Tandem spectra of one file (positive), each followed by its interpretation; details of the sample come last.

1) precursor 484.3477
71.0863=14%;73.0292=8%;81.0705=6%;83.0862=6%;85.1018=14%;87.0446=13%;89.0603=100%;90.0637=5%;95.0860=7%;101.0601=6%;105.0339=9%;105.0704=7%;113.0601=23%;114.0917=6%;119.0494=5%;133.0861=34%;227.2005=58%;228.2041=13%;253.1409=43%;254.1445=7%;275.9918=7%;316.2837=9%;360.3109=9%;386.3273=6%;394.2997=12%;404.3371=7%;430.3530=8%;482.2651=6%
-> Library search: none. No confident formula. By mass alone: 133.0861 C6H13O3+, 114.0917 C6H12NO+, 113.0601 C6H9O2+, 105.0704 C8H9+, 101.0601 C5H9O2+, 95.0860 C7H11+, 89.0603 C4H9O2+, 87.0446 C4H7O2+, 85.1018 C6H13+, 83.0862 C6H11+, 81.0705 C6H9+, 73.0292 C3H5O2+, 71.0863 C5H11+. tR 1182 s.

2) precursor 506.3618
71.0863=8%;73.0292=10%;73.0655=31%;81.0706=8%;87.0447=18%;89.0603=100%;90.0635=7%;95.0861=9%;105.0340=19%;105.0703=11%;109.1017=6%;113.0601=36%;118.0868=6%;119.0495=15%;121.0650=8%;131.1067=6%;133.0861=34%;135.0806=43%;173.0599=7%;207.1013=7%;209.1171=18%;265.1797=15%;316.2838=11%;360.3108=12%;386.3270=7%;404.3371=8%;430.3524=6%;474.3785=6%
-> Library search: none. No confident formula. By mass alone: 133.0861 C6H13O3+, 121.0650 C8H9O+, 118.0868 C5H12NO2+, 113.0601 C6H9O2+, 109.1017 C8H13+, 105.0703 C8H9+, 95.0861 C7H11+, 89.0603 C4H9O2+, 87.0447 C4H7O2+, 81.0706 C6H9+, 73.0655 C4H9O+, 73.0292 C3H5O2+, 71.0863 C5H11+. tR 1183 s.

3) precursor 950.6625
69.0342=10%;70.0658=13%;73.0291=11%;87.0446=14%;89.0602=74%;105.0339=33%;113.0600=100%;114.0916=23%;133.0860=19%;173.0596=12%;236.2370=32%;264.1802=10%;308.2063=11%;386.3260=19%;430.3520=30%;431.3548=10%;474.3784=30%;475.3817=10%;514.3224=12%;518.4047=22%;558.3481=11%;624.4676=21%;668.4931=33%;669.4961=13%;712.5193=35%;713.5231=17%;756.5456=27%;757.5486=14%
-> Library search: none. No confident formula. By mass alone: 114.0916 C6H12NO+, 113.0600 C6H9O2+, 89.0602 C4H9O2+, 87.0446 C4H7O2+, 73.0291 C3H5O2+, 70.0658 C4H8N+, 69.0342 C4H5O+. tR 1183 s.

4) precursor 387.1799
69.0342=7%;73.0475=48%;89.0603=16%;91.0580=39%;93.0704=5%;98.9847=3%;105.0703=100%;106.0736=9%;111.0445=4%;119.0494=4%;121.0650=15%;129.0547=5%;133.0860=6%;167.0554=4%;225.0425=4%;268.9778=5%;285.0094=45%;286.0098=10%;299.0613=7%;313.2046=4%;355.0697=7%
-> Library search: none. No confident formula. By mass alone: 121.0650 C8H9O+, 105.0703 C8H9+, 93.0704 C7H9+, 89.0603 C4H9O2+, 69.0342 C4H5O+. tR 1183 s.

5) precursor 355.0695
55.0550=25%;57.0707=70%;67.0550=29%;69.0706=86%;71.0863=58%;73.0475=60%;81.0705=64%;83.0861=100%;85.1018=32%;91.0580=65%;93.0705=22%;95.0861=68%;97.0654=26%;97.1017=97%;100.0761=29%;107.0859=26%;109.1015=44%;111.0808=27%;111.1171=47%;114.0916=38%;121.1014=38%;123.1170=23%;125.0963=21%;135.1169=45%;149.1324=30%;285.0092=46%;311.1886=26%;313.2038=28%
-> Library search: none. No confident formula. By mass alone: 135.1169 C10H15+, 125.0963 C8H13O+, 123.1170 C9H15+, 121.1014 C9H13+, 114.0916 C6H12NO+, 111.1171 C8H15+, 111.0808 C7H11O+, 109.1015 C8H13+, 107.0859 C8H11+, 100.0761 C5H10NO+, 97.1017 C7H13+, 97.0654 C6H9O+, 95.0861 C7H11+, 93.0705 C7H9+, 85.1018 C6H13+, 83.0861 C6H11+, 81.0705 C6H9+, 71.0863 C5H11+, 69.0706 C5H9+, 67.0550 C5H7+, 57.0707 C4H9+, 55.0550 C4H7+. tR 1183 s.

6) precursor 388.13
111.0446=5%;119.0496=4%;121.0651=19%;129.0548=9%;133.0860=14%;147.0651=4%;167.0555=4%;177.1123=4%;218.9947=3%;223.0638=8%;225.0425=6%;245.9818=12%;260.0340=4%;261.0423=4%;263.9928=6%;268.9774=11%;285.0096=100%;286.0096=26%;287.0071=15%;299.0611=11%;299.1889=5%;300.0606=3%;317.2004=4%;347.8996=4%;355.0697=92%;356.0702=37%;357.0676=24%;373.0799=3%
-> Likely siloxane background ion. tR 1184 s.

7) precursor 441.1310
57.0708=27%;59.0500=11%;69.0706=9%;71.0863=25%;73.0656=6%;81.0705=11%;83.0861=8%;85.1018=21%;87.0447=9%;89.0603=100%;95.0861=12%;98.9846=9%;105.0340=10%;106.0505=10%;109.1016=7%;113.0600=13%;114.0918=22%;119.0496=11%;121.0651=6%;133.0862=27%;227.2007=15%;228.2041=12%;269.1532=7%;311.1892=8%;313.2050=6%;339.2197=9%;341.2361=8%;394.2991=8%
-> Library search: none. No confident formula. By mass alone: 133.0862 C6H13O3+, 121.0651 C8H9O+, 114.0918 C6H12NO+, 113.0600 C6H9O2+, 109.1016 C8H13+, 106.0505 C3H8NO3+, 95.0861 C7H11+, 89.0603 C4H9O2+, 87.0447 C4H7O2+, 85.1018 C6H13+, 83.0861 C6H11+, 81.0705 C6H9+, 73.0656 C4H9O+, 71.0863 C5H11+, 69.0706 C5H9+. tR 1184 s.

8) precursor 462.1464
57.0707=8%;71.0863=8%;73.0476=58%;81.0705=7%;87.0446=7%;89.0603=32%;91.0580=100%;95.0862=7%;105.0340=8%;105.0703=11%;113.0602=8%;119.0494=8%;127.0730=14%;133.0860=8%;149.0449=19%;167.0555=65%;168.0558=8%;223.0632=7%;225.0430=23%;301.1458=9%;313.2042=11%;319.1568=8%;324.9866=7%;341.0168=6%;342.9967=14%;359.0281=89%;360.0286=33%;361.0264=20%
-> Likely siloxane background ion. tR 1184 s.

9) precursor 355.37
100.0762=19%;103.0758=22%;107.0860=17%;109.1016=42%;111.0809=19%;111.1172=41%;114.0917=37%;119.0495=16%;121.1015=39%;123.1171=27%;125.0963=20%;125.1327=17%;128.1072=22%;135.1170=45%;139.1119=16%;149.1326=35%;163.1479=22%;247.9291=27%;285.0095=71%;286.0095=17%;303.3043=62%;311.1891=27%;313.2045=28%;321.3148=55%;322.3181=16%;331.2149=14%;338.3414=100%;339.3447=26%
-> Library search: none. No confident formula. By mass alone: 149.1326 C11H17+, 135.1170 C10H15+, 128.1072 C7H14NO+, 125.1327 C9H17+, 125.0963 C8H13O+, 123.1171 C9H15+, 121.1015 C9H13+, 114.0917 C6H12NO+, 111.1172 C8H15+, 111.0809 C7H11O+, 109.1016 C8H13+, 107.0860 C8H11+, 103.0758 C5H11O2+, 100.0762 C5H10NO+. tR 1185 s.

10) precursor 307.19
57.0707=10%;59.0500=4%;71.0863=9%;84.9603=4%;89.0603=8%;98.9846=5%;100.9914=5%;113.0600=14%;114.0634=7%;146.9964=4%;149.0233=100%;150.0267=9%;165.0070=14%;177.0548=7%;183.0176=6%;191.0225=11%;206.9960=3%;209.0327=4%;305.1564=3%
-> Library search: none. No confident formula. By mass alone: 113.0600 C6H9O2+, 89.0603 C4H9O2+, 71.0863 C5H11+, 57.0707 C4H9+. tR 1185 s.

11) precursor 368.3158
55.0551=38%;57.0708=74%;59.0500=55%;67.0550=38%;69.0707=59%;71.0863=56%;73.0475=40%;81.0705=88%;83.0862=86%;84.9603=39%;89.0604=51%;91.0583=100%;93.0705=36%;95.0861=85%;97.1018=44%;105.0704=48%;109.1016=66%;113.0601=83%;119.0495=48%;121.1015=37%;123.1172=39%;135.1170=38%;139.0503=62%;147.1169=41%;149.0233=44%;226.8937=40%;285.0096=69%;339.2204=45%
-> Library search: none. No confident formula. By mass alone: 147.1169 C11H15+, 139.0503 C6H7N2O2+, 135.1170 C10H15+, 123.1172 C9H15+, 121.1015 C9H13+, 113.0601 C6H9O2+, 109.1016 C8H13+, 105.0704 C8H9+, 97.1018 C7H13+, 95.0861 C7H11+, 93.0705 C7H9+, 89.0604 C4H9O2+, 83.0862 C6H11+, 81.0705 C6H9+, 71.0863 C5H11+, 69.0707 C5H9+, 67.0550 C5H7+, 59.0500 C3H7O+. tR 1185 s.

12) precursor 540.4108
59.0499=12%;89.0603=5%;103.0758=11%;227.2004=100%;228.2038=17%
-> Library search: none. No confident formula. By mass alone: 103.0758 C5H11O2+, 59.0499 C3H7O+. tR 1185 s.

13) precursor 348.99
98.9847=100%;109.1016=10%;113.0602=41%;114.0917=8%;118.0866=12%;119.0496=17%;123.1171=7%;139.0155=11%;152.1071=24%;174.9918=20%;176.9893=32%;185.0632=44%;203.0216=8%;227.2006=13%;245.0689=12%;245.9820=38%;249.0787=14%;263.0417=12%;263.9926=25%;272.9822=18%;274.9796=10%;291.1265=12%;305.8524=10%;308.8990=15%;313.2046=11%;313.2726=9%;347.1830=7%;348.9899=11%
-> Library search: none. No confident formula. By mass alone: 123.1171 C9H15+, 118.0866 C5H12NO2+, 114.0917 C6H12NO+, 113.0602 C6H9O2+, 109.1016 C8H13+. tR 1186 s.

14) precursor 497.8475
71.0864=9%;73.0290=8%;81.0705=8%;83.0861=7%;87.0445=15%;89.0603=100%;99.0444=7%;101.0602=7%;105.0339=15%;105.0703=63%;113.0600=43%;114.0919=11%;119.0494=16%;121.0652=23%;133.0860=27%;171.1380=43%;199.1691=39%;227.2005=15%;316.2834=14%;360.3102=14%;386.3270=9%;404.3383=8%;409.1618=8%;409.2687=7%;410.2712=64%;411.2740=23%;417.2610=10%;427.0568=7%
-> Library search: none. No confident formula. By mass alone: 121.0652 C8H9O+, 114.0919 C6H12NO+, 113.0600 C6H9O2+, 105.0703 C8H9+, 101.0602 C5H9O2+, 99.0444 C5H7O2+, 89.0603 C4H9O2+, 87.0445 C4H7O2+, 83.0861 C6H11+, 81.0705 C6H9+, 73.0290 C3H5O2+, 71.0864 C5H11+. tR 1187 s.

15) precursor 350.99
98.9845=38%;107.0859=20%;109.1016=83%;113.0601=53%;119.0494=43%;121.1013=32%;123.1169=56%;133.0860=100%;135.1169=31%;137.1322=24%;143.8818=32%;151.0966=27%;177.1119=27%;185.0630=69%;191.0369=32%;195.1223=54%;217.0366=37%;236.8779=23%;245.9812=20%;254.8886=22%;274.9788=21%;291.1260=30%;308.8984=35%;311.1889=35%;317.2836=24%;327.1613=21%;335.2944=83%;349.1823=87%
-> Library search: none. No confident formula. By mass alone: 135.1169 C10H15+, 123.1169 C9H15+, 121.1013 C9H13+, 113.0601 C6H9O2+, 109.1016 C8H13+, 107.0859 C8H11+. tR 1187 s.

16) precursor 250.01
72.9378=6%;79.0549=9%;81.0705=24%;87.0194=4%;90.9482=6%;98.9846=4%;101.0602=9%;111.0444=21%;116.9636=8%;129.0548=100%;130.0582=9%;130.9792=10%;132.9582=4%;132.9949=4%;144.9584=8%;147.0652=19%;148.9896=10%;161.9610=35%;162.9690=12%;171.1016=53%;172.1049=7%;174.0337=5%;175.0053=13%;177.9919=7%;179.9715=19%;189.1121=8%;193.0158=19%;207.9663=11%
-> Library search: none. No confident formula. By mass alone: 129.0548 C6H9O3+, 111.0444 C6H7O2+, 101.0602 C5H9O2+. tR 1187 s.

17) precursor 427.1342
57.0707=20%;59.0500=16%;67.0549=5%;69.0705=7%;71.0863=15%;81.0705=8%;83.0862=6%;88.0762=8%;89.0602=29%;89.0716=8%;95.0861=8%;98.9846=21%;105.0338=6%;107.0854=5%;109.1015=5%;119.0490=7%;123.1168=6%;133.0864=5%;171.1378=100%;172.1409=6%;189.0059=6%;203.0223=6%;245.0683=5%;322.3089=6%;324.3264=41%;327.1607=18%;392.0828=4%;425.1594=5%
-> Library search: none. No confident formula. By mass alone: 123.1168 C9H15+, 95.0861 C7H11+, 89.0716 C3H9N2O+, 89.0602 C4H9O2+, 88.0762 C4H10NO+, 83.0862 C6H11+, 81.0705 C6H9+, 71.0863 C5H11+, 69.0705 C5H9+, 67.0549 C5H7+, 59.0500 C3H7O+. tR 1190 s.

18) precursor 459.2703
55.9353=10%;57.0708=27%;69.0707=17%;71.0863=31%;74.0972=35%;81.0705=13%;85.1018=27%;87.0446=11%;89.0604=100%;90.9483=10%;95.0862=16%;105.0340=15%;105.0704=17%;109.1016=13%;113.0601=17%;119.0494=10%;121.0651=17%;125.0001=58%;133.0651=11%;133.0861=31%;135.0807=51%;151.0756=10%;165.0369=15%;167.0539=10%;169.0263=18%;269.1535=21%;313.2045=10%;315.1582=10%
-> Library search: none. No confident formula. By mass alone: 135.0807 C9H11O+, 133.0861 C6H13O3+, 121.0651 C8H9O+, 113.0601 C6H9O2+, 109.1016 C8H13+, 105.0704 C8H9+, 95.0862 C7H11+, 89.0604 C4H9O2+, 87.0446 C4H7O2+, 85.1018 C6H13+, 81.0705 C6H9+, 74.0972 C4H12N+, 71.0863 C5H11+, 69.0707 C5H9+. tR 1190 s.

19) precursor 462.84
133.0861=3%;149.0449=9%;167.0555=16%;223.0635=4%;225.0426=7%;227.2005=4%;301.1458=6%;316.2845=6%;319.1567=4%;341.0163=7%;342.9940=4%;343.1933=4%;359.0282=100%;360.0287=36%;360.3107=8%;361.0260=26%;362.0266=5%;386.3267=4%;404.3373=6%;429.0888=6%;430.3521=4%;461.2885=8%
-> Likely siloxane background ion. tR 1190 s.

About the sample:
Organism or sample type: Theonella swinhoei
Acquired on: Q Exactive
Preparation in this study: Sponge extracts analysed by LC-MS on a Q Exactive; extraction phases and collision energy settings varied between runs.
Study design: Extracts of Theonella swinhoei (white chemotype) sponges from Israel and Japan were analysed by LC-MS to study production of theonellamide peptides. Runs cover whole sponge, separated cell fractions and different extraction or acquisition settings.
Study: Theonella swinhoei (white chemotype)
